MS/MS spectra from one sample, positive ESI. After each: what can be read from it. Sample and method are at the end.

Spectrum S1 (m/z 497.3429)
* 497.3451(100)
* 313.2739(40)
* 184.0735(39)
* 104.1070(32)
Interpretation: Ion formula C24H51NO7P+; adduct and structure open. Likely class: Glycerophospholipids. What was isolated is the M+1 isotope of that ion.

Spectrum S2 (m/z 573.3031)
* 313.2737(100) "C19H37O3+"
* 98.9841(41) "H4O4P+"
* 155.0104(23) "C3H8O5P+"
* 71.0855(21) "C5H11+"
Interpretation: Probably LPI 16:0, C25H49O12P, as [M+H]+.

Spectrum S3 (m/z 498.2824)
* 454.2926(100) "C26H41NNaO4+ (loss of CO2)"
* 498.2824(52) "C27H41NNaO6+ precursor"
* 455.2960(24)
* 456.2984(4)
Interpretation: Best ion formula, uncertain: C27H41NNaO6+.

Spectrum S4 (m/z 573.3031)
* 313.2738(100) "C19H37O3+"
* 555.2925(26) "C25H48O11P+ (loss of H2O)"
* 155.0105(14) "C3H8O5P+"
* 537.2812(13) "C25H46O10P+ (loss of 2 H2O)"
Interpretation: Tentatively the lipid LPI 16:0 (C25H49O12P, [M+H]+).

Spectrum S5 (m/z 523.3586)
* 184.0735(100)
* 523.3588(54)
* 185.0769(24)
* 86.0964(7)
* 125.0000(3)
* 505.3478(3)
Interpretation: Ion formula C26H53NO7P+; adduct and structure open. Likely class: Glycerophospholipids. What was isolated is the M+1 isotope of that ion.

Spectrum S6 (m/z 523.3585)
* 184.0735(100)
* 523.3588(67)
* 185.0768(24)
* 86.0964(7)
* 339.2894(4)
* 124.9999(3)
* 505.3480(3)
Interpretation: Ion formula C26H53NO7P+; adduct and structure open. What was isolated is the M+1 isotope of that ion.

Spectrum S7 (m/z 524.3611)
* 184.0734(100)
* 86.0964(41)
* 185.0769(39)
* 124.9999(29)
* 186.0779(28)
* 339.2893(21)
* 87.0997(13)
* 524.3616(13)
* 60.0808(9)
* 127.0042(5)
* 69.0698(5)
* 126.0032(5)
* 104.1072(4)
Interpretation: Best ion formula, uncertain: C26H53NO7P+. What was isolated is the M+2 isotope of that ion.

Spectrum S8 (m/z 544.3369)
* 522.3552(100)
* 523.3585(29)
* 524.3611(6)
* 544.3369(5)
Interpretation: Ion formula C26H52NNaO7P+; adduct and structure open. A better scan would help confirm this. Some main peaks are unassigned, so the spectrum may be mixed.

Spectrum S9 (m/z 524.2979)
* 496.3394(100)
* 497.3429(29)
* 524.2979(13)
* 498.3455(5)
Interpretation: Ion formula C24H47NO9P+; adduct and structure open. A better scan would help confirm this. Some main peaks are unassigned, so the spectrum may be mixed.

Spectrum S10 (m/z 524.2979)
* 339.2895(100) "C21H39O3+"
* 184.0734(69) "C5H15NO4P+"
* 104.1070(43) "C5H14NO+"
* 106.0499(34) "C3H8NO3+"
* 88.0393(32) "C3H6NO2+"
* 185.0768(26)
Interpretation: Ion C24H47NO9P+, likely [M+H]+ of C24H46NO9P; structure open. Likely class: Glycerophospholipids.

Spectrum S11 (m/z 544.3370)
* 104.1070(100) "C5H14NO+"
* 485.2639(62) "C23H43NaO7P+ (loss of C3H9N)"
* 544.3369(60) "C26H52NNaO7P+ precursor"
* 86.0964(27) "C5H12N+"
Interpretation: Ion C26H52NNaO7P+, likely [M+Na]+ of C26H52NO7P; structure open. Likely class: Glycerophospholipids.

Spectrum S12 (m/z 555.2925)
* 313.2738(100) "C19H37O3+"
* 155.0104(68) "C3H8O5P+"
* 555.2922(40) "C25H48O11P+ precursor"
* 537.2820(38) "C25H46O10P+ (loss of H2O)"
* 393.2399(18) "C19H38O6P+"
* 98.9841(14) "H4O4P+"
* 317.0633(12) "C9H18O10P+"
Interpretation: Probably LPI 16:0, C25H49O12P, as [M+H-H2O]+.

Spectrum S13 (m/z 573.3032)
* 313.2738(100) "C19H37O3+"
* 555.2922(34) "C25H48O11P+ (loss of H2O)"
* 537.2822(14) "C25H46O10P+ (loss of 2 H2O)"
* 155.0105(12) "C3H8O5P+"
Interpretation: Tentatively the lipid LPI 16:0 (C25H49O12P, [M+H]+).

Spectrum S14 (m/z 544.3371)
* 104.1070(100) "C5H14NO+"
* 485.2636(64) "C23H43NaO7P+ (loss of C3H9N)"
* 544.3372(62) "C26H52NNaO7P+ precursor"
* 86.0964(28) "C5H12N+"
Interpretation: Ion C26H52NNaO7P+, likely [M+Na]+ of C26H52NO7P; structure open.

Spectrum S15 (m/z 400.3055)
* 271.1539(100) "C14H23O5+"
* 57.0699(52) "C4H9+"
* 121.0648(41) "C8H9O+"
* 89.0597(25)
* 383.2797(16) "C22H39O5+ (loss of NH3)"
* 165.0910(12) "C10H13O2+"
* 93.0699(12) "C7H9+"
* 311.2936(9) "C20H39O2+ (loss of C2H3NO3)"
* 133.0859(9)
Interpretation: Likely Triton X-45(n=4), CC(C)(C)CC(C)(C)c1ccc(OCCOCCOCCOCCO)cc1 (C22H38O5, [M+NH4]+).
Ranked candidates for C22H38O5 [M+NH4]+: Triton X-45(n=4), CC(C)(C)CC(C)(C)c1ccc(OCCOCCOCCOCCO)cc1 79% | other 21%

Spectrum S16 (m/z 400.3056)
* 271.1542(100) "C14H23O5+"
* 383.2793(77) "C22H39O5+ (loss of NH3)"
* 400.3059(22) "C22H42NO5+ precursor"
* 121.0649(20) "C8H9O+"
* 57.0699(19) "C4H9+"
* 89.0597(19)
* 165.0912(14) "C10H13O2+"
* 133.0861(8)
Interpretation: Tentatively Triton X-45(n=4), CC(C)(C)CC(C)(C)c1ccc(OCCOCCOCCOCCO)cc1 (C22H38O5, [M+NH4]+). Likely class: Benzene and substituted derivatives.
Ranked candidates for C22H38O5 [M+NH4]+: Triton X-45(n=4), CC(C)(C)CC(C)(C)c1ccc(OCCOCCOCCOCCO)cc1 69% | CCCCCC(C)(C)c1ccc(OCCOCCOCCOCCO)cc1 3% | other 28%

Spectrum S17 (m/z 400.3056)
* 271.1542(100) "C14H23O5+"
* 57.0699(51) "C4H9+"
* 121.0649(41) "C8H9O+"
* 89.0598(24)
* 383.2797(12) "C22H39O5+ (loss of NH3)"
* 165.0914(12) "C10H13O2+"
* 93.0698(12) "C7H9+"
Interpretation: Likely Triton X-45(n=4), CC(C)(C)CC(C)(C)c1ccc(OCCOCCOCCOCCO)cc1 (C22H38O5, [M+NH4]+).
Ranked candidates for C22H38O5 [M+NH4]+: Triton X-45(n=4), CC(C)(C)CC(C)(C)c1ccc(OCCOCCOCCOCCO)cc1 78% | other 22%

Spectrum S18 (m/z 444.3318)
* 427.3053(100) "C24H43O6+ (loss of NH3)"
* 315.1803(73) "C16H27O6+"
* 444.3315(56) "C24H46NO6+ precursor"
* 89.0597(23)
* 121.0647(22) "C8H9O+"
* 57.0699(19) "C4H9+"
* 133.0860(17)
* 165.0910(15) "C10H13O2+"
* 277.2164(7)
* 233.1907(7) "C16H25O+"
* 209.1171(6) "C12H17O3+"
Interpretation: Likely CC(C)(C)CC(C)(C)c1ccc(OCCOCCOCCOCCOCCO)cc1 (C24H42O6, [M+NH4]+). Likely class: Benzene and substituted derivatives.
Ranked candidates for C24H42O6 [M+NH4]+: CC(C)(C)CC(C)(C)c1ccc(OCCOCCOCCOCCOCCO)cc1 73% | CCCCCC(C)(C)c1ccc(OCCOCCOCCOCCOCCO)cc1 5% | other 22%

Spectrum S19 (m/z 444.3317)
* 315.1802(100) "C16H27O6+"
* 57.0699(60) "C4H9+"
* 121.0648(43) "C8H9O+"
* 89.0597(42)
* 427.3054(36) "C24H43O6+ (loss of NH3)"
* 133.0860(25)
* 165.0912(15) "C10H13O2+"
* 93.0699(14) "C7H9+"
* 209.1171(9) "C12H17O3+"
* 277.2166(8)
Interpretation: Likely CC(C)(C)CC(C)(C)c1ccc(OCCOCCOCCOCCOCCO)cc1 (C24H42O6, [M+NH4]+).
Ranked candidates for C24H42O6 [M+NH4]+: CC(C)(C)CC(C)(C)c1ccc(OCCOCCOCCOCCOCCO)cc1 76% | other 24%

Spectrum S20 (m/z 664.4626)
* 664.4631(100) "C34H66NO11+ precursor"
* 89.0597(20) "C4H9O2+"
* 647.4359(19) "C34H63O11+ (loss of NH3)"
* 133.0860(16) "C6H13O3+"
Interpretation: Best ion formula, uncertain: C34H66NO11+.

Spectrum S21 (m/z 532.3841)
* 488.3580(100) "C26H50NO7+ (loss of C2H4O)"
* 532.3842(84) "C28H54NO8+ precursor"
* 489.3613(30)
* 490.3642(5)
Interpretation: Ion formula C28H54NO8+; adduct and structure open. A better scan would help confirm this.

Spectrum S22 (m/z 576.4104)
* 488.3580(100) "C26H50NO7+ (loss of C4H8O2)"
* 532.3842(84) "C28H54NO8+ (loss of C2H4O)"
* 576.4103(50) "C30H58NO9+ precursor"
* 313.1434(32) "C19H21O4+"
* 489.3613(30)
* 533.3875(26)
* 314.1467(7)
* 534.3904(6)
* 490.3642(5)
Interpretation: Ion formula C30H58NO9+; adduct and structure open. A better scan would help confirm this.
